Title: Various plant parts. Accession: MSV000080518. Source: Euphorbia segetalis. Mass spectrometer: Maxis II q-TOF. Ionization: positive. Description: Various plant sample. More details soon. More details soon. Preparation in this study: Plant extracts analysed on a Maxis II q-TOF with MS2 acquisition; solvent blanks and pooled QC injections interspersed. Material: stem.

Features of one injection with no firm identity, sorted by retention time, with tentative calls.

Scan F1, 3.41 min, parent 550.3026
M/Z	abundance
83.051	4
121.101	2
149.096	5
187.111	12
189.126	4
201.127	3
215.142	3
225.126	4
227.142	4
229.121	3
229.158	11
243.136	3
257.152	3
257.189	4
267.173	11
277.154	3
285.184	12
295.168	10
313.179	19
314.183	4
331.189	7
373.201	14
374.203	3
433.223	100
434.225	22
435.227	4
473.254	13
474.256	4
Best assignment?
[M+NH4]+ of C29H40O9; a weak lead is CC=C(C)C(=O)OC1C(C)=CC23OC2(CC(C)C3OC(C)=O)C(=O)C(C)C(OC(C)=O)C2C(C1O)C2(C)C or something close to it. Likely class: Prenol lipids. Confidence 0.51.
Annotated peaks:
- 473.254 C27H37O7+
- 433.223 C24H33O7+
- 373.201 C22H29O5+
- 331.189 C20H27O4+
- 313.179 C20H25O3+
- 295.168 C20H23O2+
- 285.184 C19H25O2+
- 267.173 C19H23O+
- 229.158 C16H21O+
- 187.111 C13H15O+
- 149.096 C10H13O+

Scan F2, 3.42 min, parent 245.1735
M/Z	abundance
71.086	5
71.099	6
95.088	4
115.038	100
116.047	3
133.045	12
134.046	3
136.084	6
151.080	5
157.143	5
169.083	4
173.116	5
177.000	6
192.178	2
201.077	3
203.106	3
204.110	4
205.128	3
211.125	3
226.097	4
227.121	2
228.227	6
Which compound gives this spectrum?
Ion formula probably C13H25O4+. Confidence 0.64.
Annotated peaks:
- 173.116 C9H17O3+
- 115.038 C5H7O3+
- 71.086 C5H11+

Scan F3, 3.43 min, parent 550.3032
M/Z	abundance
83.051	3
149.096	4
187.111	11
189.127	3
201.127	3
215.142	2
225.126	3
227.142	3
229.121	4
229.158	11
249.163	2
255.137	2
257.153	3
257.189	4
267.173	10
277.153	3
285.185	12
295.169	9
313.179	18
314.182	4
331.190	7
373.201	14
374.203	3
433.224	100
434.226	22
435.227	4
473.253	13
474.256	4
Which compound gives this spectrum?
Likely formula C29H40O9 ([M+NH4]+, ion C29H44NO9+). Likely class: Prenol lipids. A better scan would help confirm this. Confidence 0.93.
Annotated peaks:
- 473.253 C27H37O7+
- 433.224 C24H33O7+
- 373.201 C22H29O5+
- 331.190 C20H27O4+
- 313.179 C20H25O3+
- 295.169 C20H23O2+
- 285.185 C19H25O2+
- 267.173 C19H23O+
- 229.158 C16H21O+
- 187.111 C13H15O+
- 149.096 C10H13O+

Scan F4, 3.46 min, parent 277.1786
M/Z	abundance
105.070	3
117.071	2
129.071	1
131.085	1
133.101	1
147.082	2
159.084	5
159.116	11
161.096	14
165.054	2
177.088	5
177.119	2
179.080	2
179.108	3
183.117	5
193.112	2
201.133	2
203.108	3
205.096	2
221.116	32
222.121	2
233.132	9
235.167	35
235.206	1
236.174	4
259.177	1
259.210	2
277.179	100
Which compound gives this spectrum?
Likely formula C17H24O3 ([M+H]+, ion C17H25O3+). Confidence 0.82.
Candidates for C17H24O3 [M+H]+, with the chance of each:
- (2,6-ditert-butyl-4-formylphenyl) acetate, CC(=O)Oc1c(C(C)(C)C)cc(C=O)cc1C(C)(C)C 0.08
- 1-(3,5-ditert-butyl-4-hydroxyphenyl)propane-1,2-dione, CC(=O)C(=O)c1cc(C(C)(C)C)c(O)c(C(C)(C)C)c1 0.06
- something else 0.86
Annotated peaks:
- 277.179 precursor
- 235.167 C15H23O2+
- 221.116 C13H17O3+
- 203.108 C13H15O2+
- 183.117 C14H15+
- 179.108 C11H15O2+
- 165.054 C9H9O3+
- 161.096 C11H13O+
- 159.116 C12H15+
- 133.101 C10H13+
- 131.085 C10H11+
- 117.071 C9H9+
- 105.070 C8H9+

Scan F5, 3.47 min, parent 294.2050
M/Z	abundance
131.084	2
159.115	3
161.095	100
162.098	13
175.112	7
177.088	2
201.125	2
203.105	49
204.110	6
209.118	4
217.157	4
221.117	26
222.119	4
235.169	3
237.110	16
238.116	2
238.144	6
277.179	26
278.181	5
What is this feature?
Likely formula C17H24O3 ([M+NH4]+, ion C17H28NO3+). Confidence 0.84.
Annotated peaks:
- 277.179 C17H25O3+
- 238.144 C13H20NO3+
- 221.117 C13H17O3+
- 175.112 C12H15O+
- 161.095 C11H13O+

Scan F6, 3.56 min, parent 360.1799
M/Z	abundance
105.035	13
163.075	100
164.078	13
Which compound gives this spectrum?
Tentatively Di(propylene glycol) dibenzoate, CC(COCC(C)OC(=O)c1ccccc1)OC(=O)c1ccccc1 (C20H22O5, [M+NH4]+). Likely class: Benzene and substituted derivatives. Confidence 0.63.
Candidates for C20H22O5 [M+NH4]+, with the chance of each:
- Di(propylene glycol) dibenzoate, CC(COCC(C)OC(=O)c1ccccc1)OC(=O)c1ccccc1 0.63
- 2-(2-benzoyloxypropoxy)propyl benzoate, CC(COC(=O)c1ccccc1)OCC(C)OC(=O)c1ccccc1 0.14
- 2-(1-benzoyloxypropan-2-yloxy)propyl benzoate, CC(COC(=O)c1ccccc1)OC(C)COC(=O)c1ccccc1 0.06
- 3-(3-benzoyloxypropoxy)propyl benzoate, O=C(OCCCOCCCOC(=O)c1ccccc1)c1ccccc1 0.04
- something else 0.13
Annotated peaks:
- 163.075 C10H11O2+
- 105.035 C7H5O+

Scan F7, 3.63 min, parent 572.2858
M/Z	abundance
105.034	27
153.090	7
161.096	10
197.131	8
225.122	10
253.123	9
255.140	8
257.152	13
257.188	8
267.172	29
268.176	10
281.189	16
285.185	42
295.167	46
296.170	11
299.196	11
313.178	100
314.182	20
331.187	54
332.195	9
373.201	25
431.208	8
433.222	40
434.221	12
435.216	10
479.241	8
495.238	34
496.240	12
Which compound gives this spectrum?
Likely formula C31H38O9 ([M+NH4]+, ion C31H42NO9+). Confidence 0.82.
Candidates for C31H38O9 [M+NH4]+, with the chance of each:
- CC(=O)OC1C(OC(C)=O)C2(C)OC3(CCC2(C)C2C(OC(=O)c4ccccc4)CC=C(C)C12C)COC(=O)C3 0.20
- something else 0.80
Annotated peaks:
- 495.238 C29H35O7+
- 479.241 C29H35O6+
- 435.216 C27H31O5+
- 434.221 C23H32NO7+
- 433.222 C24H33O7+
- 431.208 C24H31O7+
- 373.201 C22H29O5+
- 331.187 C20H27O4+
- 313.178 C20H25O3+
- 295.167 C20H23O2+
- 285.185 C19H25O2+
- 281.189 C20H25O+
- 267.172 C19H23O+
- 257.188 C18H25O+
- 257.152 C17H21O2+
- 255.140 C17H19O2+
- 253.123 C17H17O2+
- 197.131 C15H17+
- 161.096 C11H13O+
- 153.090 C9H13O2+
- 105.034 C7H5O+

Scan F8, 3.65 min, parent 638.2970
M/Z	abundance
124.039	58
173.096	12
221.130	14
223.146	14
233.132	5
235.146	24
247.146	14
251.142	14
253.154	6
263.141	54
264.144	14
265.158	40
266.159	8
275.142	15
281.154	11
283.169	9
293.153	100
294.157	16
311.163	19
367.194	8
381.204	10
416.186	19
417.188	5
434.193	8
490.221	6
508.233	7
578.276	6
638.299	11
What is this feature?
[M+H]+ of C35H43NO10; a weak lead is C=C(C)C1C=CC(OC(=O)c2cccnc2)C23COC(C)(C(=O)C4(OC(C)=O)CC(C)C(OC(=O)CCC)C4C2OC(=O)CC)C13 or something close to it. Confidence 0.51.
Candidates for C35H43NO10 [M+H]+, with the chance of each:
- C=C(C)C1C=CC(OC(=O)c2cccnc2)C23COC(C)(C(=O)C4(OC(C)=O)CC(C)C(OC(=O)CC)C4C2OC(=O)CCC)C13 0.10
- C=C(C)C1C=CC(OC(=O)c2ccccn2)C23COC(C)(C(=O)C4(OC(C)=O)CC(C)C(OC(=O)CC)C4C2OC(=O)CCC)C13 0.05
- C=C(C)C1C=CC(OC(=O)c2cccnc2)C23COC(C)(C(=O)C4(OC(C)=O)CC(C)C(OC(=O)CCC)C4C2OC(=O)CC)C13 0.05
- C=C(C)C1C=CC(OC(=O)c2ccccn2)C23COC(C)(C(=O)C4(OC(C)=O)CC(C)C(OC(=O)CCC)C4C2OC(=O)CC)C13 0.04
- something else 0.76
Annotated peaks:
- 638.299 precursor
- 578.276 C33H40NO8+
- 508.233 C29H34NO7+
- 490.221 C29H32NO6+
- 434.193 C26H28NO5+
- 381.204 C24H29O4+
- 311.163 C20H23O3+
- 293.153 C20H21O2+
- 283.169 C19H23O2+
- 281.154 C19H21O2+
- 275.142 C20H19O+
- 265.158 C19H21O+
- 263.141 C19H19O+
- 251.142 C18H19O+
- 247.146 C19H19+
- 235.146 C18H19+
- 233.132 C18H17+
- 223.146 C17H19+
- 221.130 C17H17+
- 173.096 C12H13O+
- 124.039 C6H6NO2+

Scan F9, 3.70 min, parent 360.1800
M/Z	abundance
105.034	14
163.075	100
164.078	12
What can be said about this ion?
Tentatively Di(propylene glycol) dibenzoate, CC(COCC(C)OC(=O)c1ccccc1)OC(=O)c1ccccc1 (C20H22O5, [M+NH4]+). Likely class: Benzene and substituted derivatives. Confidence 0.63.
Candidates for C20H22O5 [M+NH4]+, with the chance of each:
- Di(propylene glycol) dibenzoate, CC(COCC(C)OC(=O)c1ccccc1)OC(=O)c1ccccc1 0.63
- 2-(2-benzoyloxypropoxy)propyl benzoate, CC(COC(=O)c1ccccc1)OCC(C)OC(=O)c1ccccc1 0.14
- 2-(1-benzoyloxypropan-2-yloxy)propyl benzoate, CC(COC(=O)c1ccccc1)OC(C)COC(=O)c1ccccc1 0.06
- 3-(3-benzoyloxypropoxy)propyl benzoate, O=C(OCCCOCCCOC(=O)c1ccccc1)c1ccccc1 0.04
- something else 0.13
Annotated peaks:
- 163.075 C10H11O2+
- 105.034 C7H5O+

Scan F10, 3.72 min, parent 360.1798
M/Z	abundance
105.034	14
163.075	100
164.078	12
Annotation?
Tentatively Di(propylene glycol) dibenzoate, CC(COCC(C)OC(=O)c1ccccc1)OC(=O)c1ccccc1 (C20H22O5, [M+NH4]+). Likely class: Benzene and substituted derivatives. Confidence 0.63.
Candidates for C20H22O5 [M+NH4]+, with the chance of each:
- Di(propylene glycol) dibenzoate, CC(COCC(C)OC(=O)c1ccccc1)OC(=O)c1ccccc1 0.63
- 2-(2-benzoyloxypropoxy)propyl benzoate, CC(COC(=O)c1ccccc1)OCC(C)OC(=O)c1ccccc1 0.14
- 2-(1-benzoyloxypropan-2-yloxy)propyl benzoate, CC(COC(=O)c1ccccc1)OC(C)COC(=O)c1ccccc1 0.06
- 3-(3-benzoyloxypropoxy)propyl benzoate, O=C(OCCCOCCCOC(=O)c1ccccc1)c1ccccc1 0.04
- something else 0.13
Annotated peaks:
- 163.075 C10H11O2+
- 105.034 C7H5O+

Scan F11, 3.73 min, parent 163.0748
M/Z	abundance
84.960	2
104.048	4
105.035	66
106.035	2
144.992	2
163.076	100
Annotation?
Ion formula C10H11O2+; adduct and structure open. A better scan would help confirm this. Confidence 0.98.
Candidates, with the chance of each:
- Allyl benzoate, C=CCOC(=O)c1ccccc1 as [M+H]+ 0.34
- Benzoylacetone, CC(=O)CC(=O)c1ccccc1 as [M+H]+ 0.10
- 3-hydroxypropyl benzoate, O=C(OCCCO)c1ccccc1 as [M+H-H2O]+ 0.05
- something else 0.51
Annotated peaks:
- 163.076 precursor
- 105.035 C7H5O+

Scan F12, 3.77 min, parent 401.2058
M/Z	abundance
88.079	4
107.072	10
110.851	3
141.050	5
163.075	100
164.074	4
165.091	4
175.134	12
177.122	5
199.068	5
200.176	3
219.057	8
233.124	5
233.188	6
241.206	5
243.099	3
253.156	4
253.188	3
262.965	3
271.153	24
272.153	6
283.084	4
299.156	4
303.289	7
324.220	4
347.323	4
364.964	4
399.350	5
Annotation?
Ion formula probably C22H29N2O5+. This ion alone may not settle the call. Confidence 0.85.
Annotated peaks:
- 299.156 C21H19N2+
- 271.153 C14H23O5+
- 177.122 C7H17N2O3+
- 175.134 C9H19O3+
- 163.075 C10H11O2+
- 141.050 C2H9N2O5+

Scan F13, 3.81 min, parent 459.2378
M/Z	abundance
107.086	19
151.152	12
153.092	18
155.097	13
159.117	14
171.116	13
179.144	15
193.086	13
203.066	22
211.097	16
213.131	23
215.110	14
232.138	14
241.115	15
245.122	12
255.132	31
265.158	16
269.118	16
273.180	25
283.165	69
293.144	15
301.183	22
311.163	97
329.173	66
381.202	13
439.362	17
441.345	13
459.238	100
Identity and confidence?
Ion formula probably C26H35O7+. A better scan would help confirm this.

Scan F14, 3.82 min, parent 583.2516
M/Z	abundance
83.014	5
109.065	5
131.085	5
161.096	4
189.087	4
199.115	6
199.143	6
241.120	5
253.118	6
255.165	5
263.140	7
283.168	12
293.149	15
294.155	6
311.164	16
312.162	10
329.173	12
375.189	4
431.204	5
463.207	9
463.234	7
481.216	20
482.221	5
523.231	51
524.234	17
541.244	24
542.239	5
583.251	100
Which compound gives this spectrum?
Ion formula probably C30H40NaO10+. Confidence 0.83.
Annotated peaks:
- 583.251 precursor
- 375.189 C23H28NaO3+
- 293.149 C18H22NaO2+
- 253.118 C15H18NaO2+
- 189.087 C10H14NaO2+
- 161.096 C11H13O+
- 131.085 C10H11+
- 109.065 C7H9O+
- 83.014 C4H3O2+

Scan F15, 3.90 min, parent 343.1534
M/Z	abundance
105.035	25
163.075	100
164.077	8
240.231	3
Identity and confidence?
Tentatively Di(propylene glycol) dibenzoate, CC(COCC(C)OC(=O)c1ccccc1)OC(=O)c1ccccc1 (C20H22O5, [M+H]+). Likely class: Benzene and substituted derivatives. Confidence 0.61.
Candidates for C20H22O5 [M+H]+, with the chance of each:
- Di(propylene glycol) dibenzoate, CC(COCC(C)OC(=O)c1ccccc1)OC(=O)c1ccccc1 0.61
- 2-(2-benzoyloxypropoxy)propyl benzoate, CC(COC(=O)c1ccccc1)OCC(C)OC(=O)c1ccccc1 0.11
- 3-(3-benzoyloxypropoxy)propyl benzoate, O=C(OCCCOCCCOC(=O)c1ccccc1)c1ccccc1 0.10
- 2-(1-benzoyloxypropan-2-yloxy)propyl benzoate, CC(COC(=O)c1ccccc1)OC(C)COC(=O)c1ccccc1 0.09
- something else 0.09
Annotated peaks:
- 163.075 C10H11O2+
- 105.035 C7H5O+
